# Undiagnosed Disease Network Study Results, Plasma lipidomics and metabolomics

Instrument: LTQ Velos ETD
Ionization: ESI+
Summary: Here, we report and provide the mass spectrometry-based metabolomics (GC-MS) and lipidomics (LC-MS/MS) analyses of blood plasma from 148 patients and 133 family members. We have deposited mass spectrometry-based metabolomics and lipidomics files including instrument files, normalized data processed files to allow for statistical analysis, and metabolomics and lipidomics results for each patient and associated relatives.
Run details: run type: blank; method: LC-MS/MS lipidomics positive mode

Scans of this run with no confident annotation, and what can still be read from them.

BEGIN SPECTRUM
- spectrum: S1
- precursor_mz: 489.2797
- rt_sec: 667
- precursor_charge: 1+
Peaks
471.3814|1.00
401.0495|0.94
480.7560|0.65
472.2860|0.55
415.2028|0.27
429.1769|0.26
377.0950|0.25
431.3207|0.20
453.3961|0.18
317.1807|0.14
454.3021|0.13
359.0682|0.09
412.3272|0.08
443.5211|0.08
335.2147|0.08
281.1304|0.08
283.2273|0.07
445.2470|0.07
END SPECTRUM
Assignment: Ion formula probably C26H42NaO7+. A better scan would help confirm this. Much of the strong signal is not assigned to this ion.

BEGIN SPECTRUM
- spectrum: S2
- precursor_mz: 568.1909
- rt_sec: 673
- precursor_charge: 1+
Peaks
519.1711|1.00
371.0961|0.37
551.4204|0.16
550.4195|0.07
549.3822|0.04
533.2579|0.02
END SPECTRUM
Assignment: Likely siloxane background ion. A better scan would help confirm this.

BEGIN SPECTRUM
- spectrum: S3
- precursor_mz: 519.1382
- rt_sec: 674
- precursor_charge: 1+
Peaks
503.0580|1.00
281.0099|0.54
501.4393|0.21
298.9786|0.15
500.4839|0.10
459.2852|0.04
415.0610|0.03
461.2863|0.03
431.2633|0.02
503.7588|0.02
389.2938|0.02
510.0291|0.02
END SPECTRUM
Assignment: Likely siloxane background ion. A better scan would help confirm this.

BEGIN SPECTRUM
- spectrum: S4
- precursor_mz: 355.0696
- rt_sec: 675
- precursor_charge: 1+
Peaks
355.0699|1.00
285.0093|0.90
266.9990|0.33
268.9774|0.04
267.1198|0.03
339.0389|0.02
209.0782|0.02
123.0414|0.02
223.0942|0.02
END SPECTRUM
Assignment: Likely siloxane background ion.

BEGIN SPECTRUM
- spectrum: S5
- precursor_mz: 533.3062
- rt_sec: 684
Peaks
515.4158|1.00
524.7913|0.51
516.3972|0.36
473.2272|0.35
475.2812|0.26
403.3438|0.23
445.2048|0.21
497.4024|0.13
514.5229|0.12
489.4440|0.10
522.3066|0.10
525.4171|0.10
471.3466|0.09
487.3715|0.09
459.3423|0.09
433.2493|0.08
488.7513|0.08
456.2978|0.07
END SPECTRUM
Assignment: Ion formula probably C30H45O8+. A better scan would help confirm this. Much of the strong signal is not assigned to this ion.

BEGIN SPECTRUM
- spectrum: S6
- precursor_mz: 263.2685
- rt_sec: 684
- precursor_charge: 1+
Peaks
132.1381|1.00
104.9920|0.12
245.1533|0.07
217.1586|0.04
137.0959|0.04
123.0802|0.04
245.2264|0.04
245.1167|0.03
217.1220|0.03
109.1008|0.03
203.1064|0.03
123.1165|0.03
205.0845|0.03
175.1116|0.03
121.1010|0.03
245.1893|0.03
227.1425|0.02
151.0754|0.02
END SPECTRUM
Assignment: Ion formula probably C14H35N2O2+.
Peak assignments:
  132.1381: C7H18NO+

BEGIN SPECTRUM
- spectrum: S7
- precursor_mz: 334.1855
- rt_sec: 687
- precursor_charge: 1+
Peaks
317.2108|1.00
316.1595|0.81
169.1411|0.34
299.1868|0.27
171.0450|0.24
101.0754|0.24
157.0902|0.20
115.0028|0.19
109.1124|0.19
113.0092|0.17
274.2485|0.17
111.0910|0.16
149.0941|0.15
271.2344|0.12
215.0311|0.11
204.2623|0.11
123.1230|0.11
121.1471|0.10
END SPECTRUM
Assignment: By mass alone: 115.0028 C4H3O4+, 111.0910 C6H11N2+. No confident formula. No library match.

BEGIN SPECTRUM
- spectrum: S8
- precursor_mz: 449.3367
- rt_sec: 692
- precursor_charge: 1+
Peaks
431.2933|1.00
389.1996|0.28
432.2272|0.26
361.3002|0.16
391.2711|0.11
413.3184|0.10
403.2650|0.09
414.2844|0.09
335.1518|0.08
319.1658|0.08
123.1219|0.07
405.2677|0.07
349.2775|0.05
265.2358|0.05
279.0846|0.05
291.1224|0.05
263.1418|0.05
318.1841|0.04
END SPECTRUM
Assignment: Ion formula probably C26H45N2O4+. A better scan would help confirm this.

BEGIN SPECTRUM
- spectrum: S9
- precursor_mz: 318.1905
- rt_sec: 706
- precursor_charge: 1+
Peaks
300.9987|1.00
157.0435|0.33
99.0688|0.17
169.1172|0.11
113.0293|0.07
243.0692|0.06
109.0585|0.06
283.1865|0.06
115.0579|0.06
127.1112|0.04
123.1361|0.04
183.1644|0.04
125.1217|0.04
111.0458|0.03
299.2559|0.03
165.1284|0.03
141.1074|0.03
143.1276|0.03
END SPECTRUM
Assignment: Composition C15H28NO6+; not identified further. A better scan would help confirm this. Much of the strong signal is not assigned to this ion.

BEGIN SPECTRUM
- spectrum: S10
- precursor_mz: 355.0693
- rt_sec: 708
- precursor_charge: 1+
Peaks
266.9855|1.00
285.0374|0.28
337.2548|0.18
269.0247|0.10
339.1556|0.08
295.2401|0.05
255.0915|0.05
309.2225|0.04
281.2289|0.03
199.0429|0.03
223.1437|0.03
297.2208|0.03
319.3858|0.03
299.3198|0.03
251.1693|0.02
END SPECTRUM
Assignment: Likely siloxane background ion. A better scan would help confirm this.

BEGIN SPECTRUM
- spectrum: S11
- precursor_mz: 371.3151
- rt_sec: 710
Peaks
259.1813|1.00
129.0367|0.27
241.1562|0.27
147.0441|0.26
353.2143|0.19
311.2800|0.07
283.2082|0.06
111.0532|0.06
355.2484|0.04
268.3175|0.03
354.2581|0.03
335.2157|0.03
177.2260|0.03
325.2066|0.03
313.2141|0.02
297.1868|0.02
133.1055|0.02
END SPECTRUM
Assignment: Ion formula probably C22H43O4+. A better scan would help confirm this. Much of the strong signal is not assigned to this ion.

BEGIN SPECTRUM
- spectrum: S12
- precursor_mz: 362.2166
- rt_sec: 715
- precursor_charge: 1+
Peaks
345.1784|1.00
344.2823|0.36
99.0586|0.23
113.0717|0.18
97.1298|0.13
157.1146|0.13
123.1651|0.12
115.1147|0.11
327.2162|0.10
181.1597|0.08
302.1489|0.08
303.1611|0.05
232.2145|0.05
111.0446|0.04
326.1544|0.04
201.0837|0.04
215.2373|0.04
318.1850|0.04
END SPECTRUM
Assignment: Composition C17H32NO7+; not identified further. A better scan would help confirm this.

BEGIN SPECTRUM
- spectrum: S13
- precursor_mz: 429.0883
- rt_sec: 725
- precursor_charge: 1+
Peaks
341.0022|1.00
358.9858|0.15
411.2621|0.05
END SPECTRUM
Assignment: Likely siloxane background ion. A better scan would help confirm this.

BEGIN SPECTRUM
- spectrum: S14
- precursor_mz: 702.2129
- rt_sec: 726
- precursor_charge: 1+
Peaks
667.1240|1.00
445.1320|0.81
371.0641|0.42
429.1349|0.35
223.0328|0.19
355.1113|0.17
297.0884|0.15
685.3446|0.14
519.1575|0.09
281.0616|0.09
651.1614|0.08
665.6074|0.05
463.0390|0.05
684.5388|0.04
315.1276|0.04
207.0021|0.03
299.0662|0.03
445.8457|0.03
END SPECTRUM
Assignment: Likely siloxane background ion. A better scan would help confirm this.

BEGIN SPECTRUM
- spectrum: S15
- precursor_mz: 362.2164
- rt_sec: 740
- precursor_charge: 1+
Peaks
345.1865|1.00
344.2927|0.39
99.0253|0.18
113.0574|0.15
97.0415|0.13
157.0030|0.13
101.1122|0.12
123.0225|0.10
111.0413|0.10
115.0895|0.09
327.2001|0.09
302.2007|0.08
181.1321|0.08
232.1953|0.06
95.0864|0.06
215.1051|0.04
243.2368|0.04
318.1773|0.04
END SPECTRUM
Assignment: Composition C17H32NO7+; not identified further. A better scan would help confirm this.

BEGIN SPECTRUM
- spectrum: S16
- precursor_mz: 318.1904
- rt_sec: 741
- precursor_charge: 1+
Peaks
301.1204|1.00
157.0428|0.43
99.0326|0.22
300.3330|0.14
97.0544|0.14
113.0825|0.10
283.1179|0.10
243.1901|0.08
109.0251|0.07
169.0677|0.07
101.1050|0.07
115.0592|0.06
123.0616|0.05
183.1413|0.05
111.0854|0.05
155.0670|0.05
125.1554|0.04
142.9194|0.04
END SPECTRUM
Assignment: Composition C15H28NO6+; not identified further. A better scan would help confirm this. Much of the strong signal is not assigned to this ion.

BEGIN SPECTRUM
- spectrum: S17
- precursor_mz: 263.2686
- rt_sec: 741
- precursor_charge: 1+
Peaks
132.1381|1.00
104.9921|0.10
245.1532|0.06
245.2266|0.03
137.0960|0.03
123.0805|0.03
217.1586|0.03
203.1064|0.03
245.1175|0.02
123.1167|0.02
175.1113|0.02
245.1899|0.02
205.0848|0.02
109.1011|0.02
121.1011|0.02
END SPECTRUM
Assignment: Ion formula probably C14H35N2O2+.
Peak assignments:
  132.1381: C7H18NO+

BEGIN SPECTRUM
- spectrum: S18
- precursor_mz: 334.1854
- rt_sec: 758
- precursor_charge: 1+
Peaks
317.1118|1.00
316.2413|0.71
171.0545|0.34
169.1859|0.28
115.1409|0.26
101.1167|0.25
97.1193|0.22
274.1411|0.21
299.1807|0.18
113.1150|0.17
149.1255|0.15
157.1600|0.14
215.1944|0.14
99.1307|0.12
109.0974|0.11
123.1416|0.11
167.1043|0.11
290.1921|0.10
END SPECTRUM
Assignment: Ion formula probably C15H28NO7+. A better scan would help confirm this. Much of the strong signal is not assigned to this ion.

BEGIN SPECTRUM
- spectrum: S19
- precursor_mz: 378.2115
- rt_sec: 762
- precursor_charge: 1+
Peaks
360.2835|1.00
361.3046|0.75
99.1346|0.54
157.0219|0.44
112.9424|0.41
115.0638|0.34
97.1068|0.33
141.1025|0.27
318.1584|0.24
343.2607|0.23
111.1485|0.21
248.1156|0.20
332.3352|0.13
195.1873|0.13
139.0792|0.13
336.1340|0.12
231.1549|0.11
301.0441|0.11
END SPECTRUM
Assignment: Ion formula probably C17H32NO8+. A better scan would help confirm this.

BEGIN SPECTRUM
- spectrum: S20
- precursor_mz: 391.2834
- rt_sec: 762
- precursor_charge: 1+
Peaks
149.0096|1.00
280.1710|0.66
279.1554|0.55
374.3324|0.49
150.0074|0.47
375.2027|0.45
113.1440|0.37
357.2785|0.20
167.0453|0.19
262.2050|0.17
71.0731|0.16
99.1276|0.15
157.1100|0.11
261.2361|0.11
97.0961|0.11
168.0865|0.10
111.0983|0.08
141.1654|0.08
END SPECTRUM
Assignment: Ion formula probably C24H39O4+. Much of the strong signal is not assigned to this ion.

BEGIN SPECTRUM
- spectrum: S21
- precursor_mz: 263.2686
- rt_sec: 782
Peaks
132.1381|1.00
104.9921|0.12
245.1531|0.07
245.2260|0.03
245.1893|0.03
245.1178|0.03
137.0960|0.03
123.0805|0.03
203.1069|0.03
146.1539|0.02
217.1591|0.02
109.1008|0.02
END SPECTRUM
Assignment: Ion formula probably C14H35N2O2+.
Peak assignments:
  132.1381: C7H18NO+

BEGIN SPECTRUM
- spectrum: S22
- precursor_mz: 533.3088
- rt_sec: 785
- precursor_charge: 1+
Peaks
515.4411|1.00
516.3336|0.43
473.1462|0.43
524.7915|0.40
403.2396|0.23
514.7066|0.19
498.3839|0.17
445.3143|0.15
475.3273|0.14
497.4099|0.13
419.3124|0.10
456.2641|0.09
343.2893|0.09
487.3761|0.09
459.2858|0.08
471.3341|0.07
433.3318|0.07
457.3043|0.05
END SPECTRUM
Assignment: Ion formula probably C28H46NaO8+. A better scan would help confirm this. Much of the strong signal is not assigned to this ion.

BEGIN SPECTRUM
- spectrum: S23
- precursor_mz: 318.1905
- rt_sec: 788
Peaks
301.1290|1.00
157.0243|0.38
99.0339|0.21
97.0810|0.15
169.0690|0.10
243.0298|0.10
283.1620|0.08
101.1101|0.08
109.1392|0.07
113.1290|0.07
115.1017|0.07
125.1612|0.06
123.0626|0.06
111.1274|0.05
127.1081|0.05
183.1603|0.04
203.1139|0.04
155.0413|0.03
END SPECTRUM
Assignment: Composition C15H28NO6+; not identified further. A better scan would help confirm this. Much of the strong signal is not assigned to this ion.

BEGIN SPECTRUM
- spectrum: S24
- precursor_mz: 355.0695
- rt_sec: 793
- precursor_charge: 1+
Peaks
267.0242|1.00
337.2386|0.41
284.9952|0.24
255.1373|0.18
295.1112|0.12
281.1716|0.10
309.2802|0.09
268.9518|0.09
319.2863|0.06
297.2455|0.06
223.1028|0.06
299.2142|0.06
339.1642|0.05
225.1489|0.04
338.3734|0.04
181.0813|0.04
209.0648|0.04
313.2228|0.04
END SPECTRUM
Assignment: Likely siloxane background ion. A better scan would help confirm this.

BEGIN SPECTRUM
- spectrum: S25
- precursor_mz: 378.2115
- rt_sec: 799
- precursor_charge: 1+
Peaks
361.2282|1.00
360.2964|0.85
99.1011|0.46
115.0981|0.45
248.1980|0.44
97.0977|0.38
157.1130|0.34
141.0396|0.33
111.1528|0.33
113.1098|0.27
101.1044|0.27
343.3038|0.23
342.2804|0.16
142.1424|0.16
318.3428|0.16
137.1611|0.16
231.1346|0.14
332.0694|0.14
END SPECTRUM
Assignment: Ion formula probably C17H32NO8+. A better scan would help confirm this.
